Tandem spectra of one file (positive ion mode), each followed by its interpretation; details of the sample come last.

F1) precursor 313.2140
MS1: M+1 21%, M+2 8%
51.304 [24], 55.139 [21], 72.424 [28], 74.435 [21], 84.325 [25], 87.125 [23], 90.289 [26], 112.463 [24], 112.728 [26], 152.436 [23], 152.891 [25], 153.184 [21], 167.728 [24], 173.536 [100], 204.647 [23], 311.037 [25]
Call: The ion is C16H34KO3+. This ion alone may not settle the call. Much of the strong signal is not assigned to this ion. RT 5.9 min. Energy setting: 35.

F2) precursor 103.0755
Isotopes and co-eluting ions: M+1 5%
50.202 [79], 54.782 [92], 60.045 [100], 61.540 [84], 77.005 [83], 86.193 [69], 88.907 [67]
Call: Likely formula C5H10O2 ([M+H]+, ion C5H11O2+). Much of the strong signal is not assigned to this ion. RT 5.9 min. Energy setting: 35.

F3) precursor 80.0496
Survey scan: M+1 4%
53.039 [11] C4H5+, 56.752 [2], 71.987 [2], 80.050 [100] precursor
Call: The ion is C5H6N+. This scan alone may not settle the call. RT 6.0 min. Energy setting: 35.

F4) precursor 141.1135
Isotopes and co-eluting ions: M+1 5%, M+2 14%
50.907 [8], 58.065 [21] C3H8N+, 85.076 [48] C4H9N2+, 98.072 [15] C4H8N3+, 112.088 [57] C5H10N3+, 141.114 [100] precursor
Call: Likely Methenamine, C1N2CN3CN1CN(C2)C3 (C6H12N4, [M+H]+). Likely class: Diazinanes. RT 5.9 min. Energy setting: 35.
Possible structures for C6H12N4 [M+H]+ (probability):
- 0.89 Methenamine, C1N2CN3CN1CN(C2)C3
- 0.11 other

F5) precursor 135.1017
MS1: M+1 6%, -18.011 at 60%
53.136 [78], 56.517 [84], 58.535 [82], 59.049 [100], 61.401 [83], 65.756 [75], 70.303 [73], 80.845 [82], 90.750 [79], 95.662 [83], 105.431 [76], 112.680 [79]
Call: The ion is C6H15O3+. This scan alone may not settle the call. Much of the strong signal is not assigned to this ion. RT 6.0 min. Energy setting: 35.

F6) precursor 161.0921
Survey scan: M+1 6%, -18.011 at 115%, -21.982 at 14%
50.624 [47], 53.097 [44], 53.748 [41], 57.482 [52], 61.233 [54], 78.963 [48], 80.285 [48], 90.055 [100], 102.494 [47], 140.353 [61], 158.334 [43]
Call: The ion is C6H13N2O3+. This scan alone may not settle the call. Much of the strong signal is not assigned to this ion. RT 6.0 min. Energy setting: 35.

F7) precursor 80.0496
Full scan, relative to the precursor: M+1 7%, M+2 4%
51.866 [2], 53.039 [8] C4H5+, 54.613 [2], 57.533 [2], 80.050 [100] precursor
Call: The ion is C5H6N+. This scan alone may not settle the call. RT 5.9 min. Energy setting: 35.

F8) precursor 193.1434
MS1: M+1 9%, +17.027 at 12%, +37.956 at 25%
52.601 [5], 56.269 [4], 58.245 [4], 59.050 [100] C3H7O+, 65.374 [4], 65.446 [4], 69.856 [4], 77.341 [4], 89.863 [4], 92.158 [5], 114.626 [4], 116.555 [4], 133.001 [5], 152.449 [4]
Call: The ion is C9H21O4+. RT 5.9 min. Energy setting: 35.

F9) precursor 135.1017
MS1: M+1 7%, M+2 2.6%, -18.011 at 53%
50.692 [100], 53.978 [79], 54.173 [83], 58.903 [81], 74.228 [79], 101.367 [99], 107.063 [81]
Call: Ion formula probably C6H15O3+. Much of the strong signal is not assigned to this ion. RT 5.9 min. Energy setting: 35.

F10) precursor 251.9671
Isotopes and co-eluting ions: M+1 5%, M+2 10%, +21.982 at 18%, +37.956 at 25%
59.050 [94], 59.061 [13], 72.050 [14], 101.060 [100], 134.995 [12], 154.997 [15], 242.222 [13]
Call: No confident formula. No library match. RT 5.9 min. Energy setting: 35.

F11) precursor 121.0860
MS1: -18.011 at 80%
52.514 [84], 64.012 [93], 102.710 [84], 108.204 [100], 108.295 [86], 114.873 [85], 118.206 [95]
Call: Ion formula probably C5H13O3+. This scan alone may not settle the call. Much of the strong signal is not assigned to this ion. RT 5.9 min. Energy setting: 35.

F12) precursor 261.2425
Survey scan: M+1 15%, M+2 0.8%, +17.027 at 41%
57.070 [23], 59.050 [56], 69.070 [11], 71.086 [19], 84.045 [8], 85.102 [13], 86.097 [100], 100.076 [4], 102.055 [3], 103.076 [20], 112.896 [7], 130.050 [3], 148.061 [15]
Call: No confident formula. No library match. RT 5.9 min. Energy setting: 35.

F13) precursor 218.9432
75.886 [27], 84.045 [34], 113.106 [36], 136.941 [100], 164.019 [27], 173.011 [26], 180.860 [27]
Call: Likely inorganic or metal-containing ion. This scan alone may not settle the call. RT 5.9 min. Energy setting: 35.

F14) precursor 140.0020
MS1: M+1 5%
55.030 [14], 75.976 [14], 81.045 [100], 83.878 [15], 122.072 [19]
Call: No confident formula. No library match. RT 5.9 min. Energy setting: 35.

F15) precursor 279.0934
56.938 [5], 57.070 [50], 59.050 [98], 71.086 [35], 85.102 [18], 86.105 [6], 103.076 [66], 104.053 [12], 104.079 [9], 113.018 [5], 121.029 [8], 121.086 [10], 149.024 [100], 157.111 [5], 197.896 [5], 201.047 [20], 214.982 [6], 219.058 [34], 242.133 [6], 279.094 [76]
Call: Ion formula probably C18H16OP+. The spectrum may be mixed. RT 5.9 min. Energy setting: 35.

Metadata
Organism: Vibrio cholerae
Instrument: Thermo Fusion Orbitrap
Material: bacterial cells
Method: hilic pos
Strain: N16961 background
Run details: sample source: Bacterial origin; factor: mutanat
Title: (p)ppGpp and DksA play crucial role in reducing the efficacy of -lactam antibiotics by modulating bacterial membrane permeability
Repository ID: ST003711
